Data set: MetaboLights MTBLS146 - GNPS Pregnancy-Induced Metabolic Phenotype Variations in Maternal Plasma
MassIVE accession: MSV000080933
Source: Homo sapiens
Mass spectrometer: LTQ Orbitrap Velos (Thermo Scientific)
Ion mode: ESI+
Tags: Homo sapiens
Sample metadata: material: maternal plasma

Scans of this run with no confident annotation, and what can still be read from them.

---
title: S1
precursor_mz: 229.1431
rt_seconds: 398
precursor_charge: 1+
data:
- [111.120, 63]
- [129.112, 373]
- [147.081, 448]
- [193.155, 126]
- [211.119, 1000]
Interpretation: Best ion formula, uncertain: C12H21O4+. A better scan would help confirm this. Much of the strong signal is not assigned to this ion.

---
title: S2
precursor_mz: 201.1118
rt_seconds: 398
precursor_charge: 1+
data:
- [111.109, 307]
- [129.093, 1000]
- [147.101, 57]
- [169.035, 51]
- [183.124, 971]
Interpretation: Best ion formula, uncertain: C10H17O4+. A better scan would help confirm this. Much of the strong signal is not assigned to this ion.

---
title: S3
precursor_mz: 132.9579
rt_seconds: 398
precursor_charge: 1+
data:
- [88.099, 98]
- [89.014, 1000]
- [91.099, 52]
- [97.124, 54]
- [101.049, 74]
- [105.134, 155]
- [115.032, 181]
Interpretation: Reads as inorganic or metal-containing ion. A better scan would help confirm this. Confidence 0.68.
